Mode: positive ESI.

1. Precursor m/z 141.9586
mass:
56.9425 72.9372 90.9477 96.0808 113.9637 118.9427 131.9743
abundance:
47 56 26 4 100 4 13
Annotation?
Likely inorganic or metal-containing ion. Confidence 0.80. It comes off at 0.1 min.

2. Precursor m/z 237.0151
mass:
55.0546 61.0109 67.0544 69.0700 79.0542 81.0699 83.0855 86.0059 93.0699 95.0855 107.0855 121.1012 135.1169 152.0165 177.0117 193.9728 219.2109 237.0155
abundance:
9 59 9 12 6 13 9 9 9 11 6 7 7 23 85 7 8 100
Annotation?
[M+H]+ of C10H8N2OS2; best candidate, uncertain: 2-(4,5-dihydro-1,3-thiazol-2-yl)-1,3-benzothiazol-6-ol, Oc1ccc2nc(C3=NCCS3)sc2c1. Confidence 0.51. It comes off at 0.1 min.
Candidates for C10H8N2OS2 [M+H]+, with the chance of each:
2-(4,5-dihydro-1,3-thiazol-2-yl)-1,3-benzothiazol-6-ol, Oc1ccc2nc(C3=NCCS3)sc2c1 0.51
2-(4,5-dihydro-1,3-thiazol-2-yl)-1,2-benzothiazol-3-one, O=c1c2ccccc2sn1C1=NCCS1 0.04
2-(4,5-dihydro-1,3-thiazol-2-yl)-1,3-benzothiazol-4-ol, Oc1cccc2sc(C3=NCCS3)nc12 0.04
none of these 0.41
Annotated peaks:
m/z 237.0155 C10H9N2OS2+ precursor
m/z 177.0117 C8H5N2OS+ (loss of C2H4S)
m/z 152.0165 C7H6NOS+ (loss of C3H3NS)
m/z 86.0059 C3H4NS+ (loss of C7H5NOS)
m/z 79.0542 C6H7+ (loss of C4H2N2OS2)
m/z 61.0109 C2H5S+ (loss of C8H4N2OS)

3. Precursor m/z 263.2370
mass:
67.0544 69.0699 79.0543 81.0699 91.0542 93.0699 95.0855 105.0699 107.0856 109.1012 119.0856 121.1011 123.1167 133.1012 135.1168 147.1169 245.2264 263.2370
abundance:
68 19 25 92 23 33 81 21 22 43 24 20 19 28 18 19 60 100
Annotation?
Composition C18H31O+; not identified further. Likely class: Fatty Acyls. Confidence 1.00. It comes off at 0.1 min.
Annotated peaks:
m/z 263.2370 C18H31O+ precursor
m/z 245.2264 C18H29+ (loss of H2O)
m/z 147.1169 C11H15+ (loss of C7H16O)
m/z 135.1168 C10H15+ (loss of C8H16O)
m/z 133.1012 C10H13+ (loss of C8H18O)
m/z 123.1167 C9H15+ (loss of C9H16O)
m/z 121.1011 C9H13+ (loss of C9H18O)
m/z 119.0856 C9H11+ (loss of C9H20O)
m/z 109.1012 C8H13+ (loss of C10H18O)
m/z 107.0856 C8H11+ (loss of C10H20O)
m/z 105.0699 C8H9+ (loss of C10H22O)
m/z 95.0855 C7H11+ (loss of C11H20O)
m/z 93.0699 C7H9+ (loss of C11H22O)
m/z 91.0542 C7H7+ (loss of C11H24O)
m/z 81.0699 C6H9+ (loss of C12H22O)
m/z 79.0543 C6H7+ (loss of C12H24O)
m/z 69.0699 C5H9+ (loss of C13H22O)
m/z 67.0544 C5H7+ (loss of C13H24O)

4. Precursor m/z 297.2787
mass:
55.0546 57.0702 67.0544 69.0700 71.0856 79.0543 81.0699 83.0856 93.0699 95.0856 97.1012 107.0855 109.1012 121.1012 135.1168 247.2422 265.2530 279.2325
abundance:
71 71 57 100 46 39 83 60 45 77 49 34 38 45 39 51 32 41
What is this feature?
A weak lead: FA 18:1 methyl ester, C19H36O2, [M+H]+. Confidence 0.64. It comes off at 0.1 min.
Annotated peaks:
m/z 265.2530 C18H33O+ (loss of CH4O)
m/z 247.2422 C18H31+ (loss of CH6O2)
m/z 135.1168 C10H15+ (loss of C9H22O2)
m/z 121.1012 C9H13+ (loss of C10H24O2)
m/z 109.1012 C8H13+ (loss of C11H24O2)
m/z 107.0855 C8H11+ (loss of C11H26O2)
m/z 97.1012 C7H13+
m/z 95.0856 C7H11+
m/z 93.0699 C7H9+
m/z 83.0856 C6H11+
m/z 81.0699 C6H9+
m/z 79.0543 C6H7+
m/z 71.0856 C5H11+
m/z 69.0700 C5H9+
m/z 67.0544 C5H7+
m/z 57.0702 C4H9+
m/z 55.0546 C4H7+

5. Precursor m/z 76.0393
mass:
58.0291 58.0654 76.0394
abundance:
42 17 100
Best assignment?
Ion C2H6NO2+, likely [M+H]+ of C2H5NO2; structure open. Confidence 0.98. It comes off at 0.1 min.
Candidates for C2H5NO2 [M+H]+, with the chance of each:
Glycine, NCC(=O)O 0.42
2-hydroxyacetamide, NC(=O)CO 0.03
none of these 0.55
Annotated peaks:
m/z 76.0394 C2H6NO2+ precursor
m/z 58.0291 C2H4NO+ (loss of H2O)

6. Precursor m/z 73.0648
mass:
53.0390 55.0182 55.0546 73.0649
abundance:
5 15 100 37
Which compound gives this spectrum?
Ion C4H9O+, likely [M+H]+ of C4H8O; structure open. Confidence 0.92. It comes off at 0.1 min.
Candidates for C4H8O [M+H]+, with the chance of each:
Tetrahydrofuran, C1CCOC1 0.34
Butanone, CCC(C)=O 0.08
2-methylpropanal, CC(C)C=O 0.06
Cyclobutanol, OC1CCC1 0.03
none of these 0.49
Annotated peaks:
m/z 73.0649 C4H9O+ precursor
m/z 55.0546 C4H7+ (loss of H2O)

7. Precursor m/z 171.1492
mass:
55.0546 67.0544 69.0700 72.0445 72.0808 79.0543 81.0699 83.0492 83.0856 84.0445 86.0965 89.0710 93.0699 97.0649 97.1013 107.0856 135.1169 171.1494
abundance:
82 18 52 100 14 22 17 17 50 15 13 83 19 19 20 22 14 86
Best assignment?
Ion C9H19N2O+, likely [M+H]+ of C9H18N2O; structure open. Confidence 0.77. It comes off at 0.1 min.
Candidates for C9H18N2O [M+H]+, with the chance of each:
3-Cyclohexyl-1,1-dimethylurea, CN(C)C(=O)NC1CCCCC1 0.24
none of these 0.76
Annotated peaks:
m/z 171.1494 C9H19N2O+ precursor
m/z 107.0856 C8H11+ (loss of CH8N2O)
m/z 97.1013 C7H13+ (loss of C2H6N2O)
m/z 97.0649 C6H9O+ (loss of C3H10N2)
m/z 93.0699 C7H9+ (loss of C2H10N2O)
m/z 89.0710 C3H9N2O+ (loss of C6H10)
m/z 86.0965 C5H12N+ (loss of C4H7NO)
m/z 84.0445 C4H6NO+ (loss of C5H13N)
m/z 83.0856 C6H11+ (loss of C3H8N2O)
m/z 83.0492 C5H7O+ (loss of C4H12N2)
m/z 81.0699 C6H9+ (loss of C3H10N2O)
m/z 79.0543 C6H7+ (loss of C3H12N2O)
m/z 72.0808 C4H10N+ (loss of C5H9NO)
m/z 72.0445 C3H6NO+ (loss of C6H13N)
m/z 69.0700 C5H9+ (loss of C4H10N2O)
m/z 67.0544 C5H7+ (loss of C4H12N2O)
m/z 55.0546 C4H7+ (loss of C5H12N2O)

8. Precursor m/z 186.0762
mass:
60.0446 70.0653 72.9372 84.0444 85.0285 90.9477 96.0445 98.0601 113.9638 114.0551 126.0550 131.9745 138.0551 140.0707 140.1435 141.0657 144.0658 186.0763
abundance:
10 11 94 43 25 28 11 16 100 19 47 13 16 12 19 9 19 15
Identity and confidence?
Composition C8H12NO4+; not identified further. Some main peaks are unassigned, so the spectrum may be mixed. It comes off at 0.1 min.

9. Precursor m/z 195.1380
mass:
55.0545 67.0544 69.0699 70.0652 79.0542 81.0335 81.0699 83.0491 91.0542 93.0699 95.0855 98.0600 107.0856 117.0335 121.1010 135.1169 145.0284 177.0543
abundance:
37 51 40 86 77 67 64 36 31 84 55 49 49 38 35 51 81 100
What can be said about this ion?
Precursor loses C2H4O2 to 135.1169. By mass alone: 135.1169 C10H15+, 121.1010 C9H13+, 107.0856 C8H11+, 95.0855 C7H11+, 93.0699 C7H9+, 91.0542 C7H7+, 83.0491 C5H7O+, 81.0699 C6H9+, 81.0335 C5H5O+, 79.0542 C6H7+, 69.0699 C5H9+, 67.0544 C5H7+, 55.0545 C4H7+. It comes off at 0.1 min.

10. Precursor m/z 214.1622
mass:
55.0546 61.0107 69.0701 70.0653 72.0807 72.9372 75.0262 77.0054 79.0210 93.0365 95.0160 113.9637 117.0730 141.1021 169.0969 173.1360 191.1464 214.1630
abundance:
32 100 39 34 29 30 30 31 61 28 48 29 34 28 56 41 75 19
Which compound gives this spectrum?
Ion formula probably C12H24NS+. The call may need more than this one scan. It comes off at 0.1 min.

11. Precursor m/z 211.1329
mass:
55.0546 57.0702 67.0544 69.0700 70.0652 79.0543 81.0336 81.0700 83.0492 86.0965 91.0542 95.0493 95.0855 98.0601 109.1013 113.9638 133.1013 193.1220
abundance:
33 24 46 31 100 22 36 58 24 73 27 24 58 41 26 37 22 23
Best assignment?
Precursor loses H2O to 193.1220. By mass alone: 133.1013 C10H13+, 109.1013 C8H13+, 95.0855 C7H11+, 95.0493 C6H7O+, 91.0542 C7H7+, 86.0965 C5H12N+, 83.0492 C5H7O+, 81.0700 C6H9+, 81.0336 C5H5O+, 79.0543 C6H7+, 69.0700 C5H9+, 67.0544 C5H7+, 57.0702 C4H9+, 55.0546 C4H7+. It comes off at 0.1 min.

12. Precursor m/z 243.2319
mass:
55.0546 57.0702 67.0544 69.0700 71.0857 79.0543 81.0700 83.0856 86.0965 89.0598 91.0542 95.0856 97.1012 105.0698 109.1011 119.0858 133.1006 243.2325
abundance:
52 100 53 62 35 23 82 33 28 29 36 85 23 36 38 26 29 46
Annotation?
By mass alone: 97.1012 C7H13+, 89.0598 C4H9O2+, 83.0856 C6H11+, 71.0857 C5H11+, 69.0700 C5H9+, 57.0702 C4H9+, 55.0546 C4H7+. It comes off at 0.1 min.

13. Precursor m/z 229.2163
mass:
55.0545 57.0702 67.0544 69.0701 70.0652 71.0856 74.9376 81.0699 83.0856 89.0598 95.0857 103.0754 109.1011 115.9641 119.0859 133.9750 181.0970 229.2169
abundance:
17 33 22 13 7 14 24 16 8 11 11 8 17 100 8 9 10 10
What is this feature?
Composition C14H29O2+; not identified further. Likely class: Fatty Acyls. Confidence 1.00. It comes off at 0.1 min.
Annotated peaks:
m/z 229.2169 C14H29O2+ precursor
m/z 109.1011 C8H13+ (loss of C6H16O2)
m/z 103.0754 C5H11O2+ (loss of C9H18)
m/z 95.0857 C7H11+ (loss of C7H18O2)
m/z 83.0856 C6H11+ (loss of C8H18O2)
m/z 81.0699 C6H9+ (loss of C8H20O2)
m/z 71.0856 C5H11+ (loss of C9H18O2)
m/z 69.0701 C5H9+ (loss of C9H20O2)
m/z 67.0544 C5H7+ (loss of C9H22O2)
m/z 57.0702 C4H9+ (loss of C10H20O2)
m/z 55.0545 C4H7+ (loss of C10H22O2)

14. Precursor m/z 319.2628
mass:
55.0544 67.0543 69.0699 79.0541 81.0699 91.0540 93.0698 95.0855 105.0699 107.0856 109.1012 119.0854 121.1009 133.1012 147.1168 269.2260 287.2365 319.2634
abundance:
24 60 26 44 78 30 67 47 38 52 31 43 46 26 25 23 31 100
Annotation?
A weak lead: FA 20:3;O methyl ester, C21H36O3, [M+H-H2O]+. Confidence 0.73. It comes off at 0.1 min.
Annotated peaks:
m/z 319.2634 C21H35O2+ precursor
m/z 287.2365 C20H31O+ (loss of CH4O)
m/z 269.2260 C20H29+ (loss of CH6O2)
m/z 147.1168 C11H15+ (loss of C10H20O2)
m/z 133.1012 C10H13+ (loss of C11H22O2)
m/z 121.1009 C9H13+ (loss of C12H22O2)
m/z 119.0854 C9H11+
m/z 109.1012 C8H13+
m/z 107.0856 C8H11+
m/z 105.0699 C8H9+
m/z 95.0855 C7H11+
m/z 93.0698 C7H9+
m/z 91.0540 C7H7+
m/z 81.0699 C6H9+
m/z 79.0541 C6H7+
m/z 69.0699 C5H9+
m/z 67.0543 C5H7+
m/z 55.0544 C4H7+

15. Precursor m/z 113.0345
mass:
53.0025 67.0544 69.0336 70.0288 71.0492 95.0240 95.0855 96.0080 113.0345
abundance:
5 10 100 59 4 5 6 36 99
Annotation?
Composition C4H5N2O2+; not identified further. It comes off at 0.1 min.

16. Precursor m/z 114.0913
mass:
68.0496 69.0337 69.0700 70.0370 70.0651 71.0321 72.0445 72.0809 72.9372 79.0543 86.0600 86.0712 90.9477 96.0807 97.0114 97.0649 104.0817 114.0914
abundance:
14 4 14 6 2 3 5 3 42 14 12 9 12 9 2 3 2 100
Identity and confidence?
[M+H]+ of C6H11NO; best candidate, uncertain: Caprolactam, OC1=NCCCCC1. Confidence 0.68. It comes off at 0.2 min.
Candidates, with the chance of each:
Caprolactam, OC1=NCCCCC1 as [M+H]+ 0.68
Aminocaproic acid, NCCCCCC(=O)O as [M+H-H2O]+ 0.04
none of these 0.28
Annotated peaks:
m/z 114.0914 C6H12NO+ precursor
m/z 97.0649 C6H9O+ (loss of NH3)
m/z 96.0807 C6H10N+ (loss of H2O)
m/z 86.0600 C4H8NO+ (loss of C2H4)
m/z 79.0543 C6H7+ (loss of H2O + NH3)
m/z 72.0809 C4H10N+ (loss of C2H2O)
m/z 72.0445 C3H6NO+ (loss of C3H6)
m/z 70.0651 C4H8N+ (loss of C2H4O)
m/z 69.0700 C5H9+ (loss of CH3NO)
m/z 69.0337 C4H5O+ (loss of C2H7N)
m/z 68.0496 C4H6N+ (loss of C2H6O)

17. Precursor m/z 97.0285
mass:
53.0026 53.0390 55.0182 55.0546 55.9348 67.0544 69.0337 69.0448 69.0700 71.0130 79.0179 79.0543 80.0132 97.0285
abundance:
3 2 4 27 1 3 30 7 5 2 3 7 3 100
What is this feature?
Ion C5H5O2+, likely [M+H]+ of C5H4O2; structure open. It comes off at 0.2 min.

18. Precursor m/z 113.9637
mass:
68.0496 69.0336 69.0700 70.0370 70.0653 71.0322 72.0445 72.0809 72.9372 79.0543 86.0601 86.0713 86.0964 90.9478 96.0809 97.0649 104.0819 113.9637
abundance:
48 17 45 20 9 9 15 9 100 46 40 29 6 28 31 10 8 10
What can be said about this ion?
Likely iron adduct ion: FeC2H4NO+. Confidence 0.97. It comes off at 0.2 min.

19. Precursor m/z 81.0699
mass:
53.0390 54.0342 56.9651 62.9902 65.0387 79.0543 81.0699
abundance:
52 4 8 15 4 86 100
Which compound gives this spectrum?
Composition C6H9+; not identified further. It comes off at 0.2 min.

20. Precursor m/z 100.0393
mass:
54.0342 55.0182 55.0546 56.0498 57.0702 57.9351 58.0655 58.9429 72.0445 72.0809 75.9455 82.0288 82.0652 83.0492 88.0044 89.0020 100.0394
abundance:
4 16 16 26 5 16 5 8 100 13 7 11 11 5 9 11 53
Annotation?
[M+H]+ of C4H5NO2; best candidate, uncertain: Succinimide, O=C1CCC(=O)N1. Confidence 0.54. It comes off at 0.2 min.
Candidates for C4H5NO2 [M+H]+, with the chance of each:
Succinimide, O=C1CCC(=O)N1 0.54
5-iminooxolan-2-one, N=C1CCC(=O)O1 0.12
none of these 0.34
Annotated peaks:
m/z 100.0394 C4H6NO2+ precursor
m/z 82.0288 C4H4NO+ (loss of H2O)
m/z 72.0445 C3H6NO+ (loss of CO)
m/z 56.0498 C3H6N+ (loss of CO2)
m/z 55.0182 C3H3O+ (loss of CH3NO)
m/z 54.0342 C3H4N+ (loss of CH2O2)

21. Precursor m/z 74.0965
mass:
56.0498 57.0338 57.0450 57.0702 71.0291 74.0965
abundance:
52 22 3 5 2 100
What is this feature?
Ion formula probably C4H12N+. It comes off at 0.2 min.

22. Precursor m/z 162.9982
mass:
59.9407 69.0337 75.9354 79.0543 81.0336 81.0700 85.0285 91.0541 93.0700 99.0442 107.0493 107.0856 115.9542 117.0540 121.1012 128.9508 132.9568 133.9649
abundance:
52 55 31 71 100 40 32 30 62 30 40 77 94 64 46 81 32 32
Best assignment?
Likely inorganic or metal-containing ion. This scan alone may not settle the call. Confidence 0.78. It comes off at 0.2 min.

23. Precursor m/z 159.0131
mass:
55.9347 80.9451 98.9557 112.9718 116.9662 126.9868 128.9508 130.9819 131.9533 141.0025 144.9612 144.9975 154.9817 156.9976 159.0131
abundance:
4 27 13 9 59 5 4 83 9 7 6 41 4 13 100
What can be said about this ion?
Likely inorganic or metal-containing ion. Confidence 0.80. It comes off at 0.3 min.

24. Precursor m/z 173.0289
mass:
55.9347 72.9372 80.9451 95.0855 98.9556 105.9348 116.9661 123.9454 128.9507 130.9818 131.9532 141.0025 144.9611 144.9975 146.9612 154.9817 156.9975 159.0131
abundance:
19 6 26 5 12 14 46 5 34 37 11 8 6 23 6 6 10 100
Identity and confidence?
Likely inorganic or metal-containing ion. Confidence 0.80. It comes off at 0.3 min.

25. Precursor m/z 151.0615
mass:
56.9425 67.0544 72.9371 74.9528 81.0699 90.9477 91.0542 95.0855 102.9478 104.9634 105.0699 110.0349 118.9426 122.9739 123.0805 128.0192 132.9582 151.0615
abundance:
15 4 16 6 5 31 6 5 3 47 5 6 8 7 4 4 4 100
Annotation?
Ion formula probably C6H7N4O+. This scan alone may not settle the call. Some main peaks are unassigned, so the spectrum may be mixed. It comes off at 0.3 min.

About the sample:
MS platform: Q Exactive
Sample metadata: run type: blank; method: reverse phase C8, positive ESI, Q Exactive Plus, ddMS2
Study: Mice GIMap Large-Intestine Positive
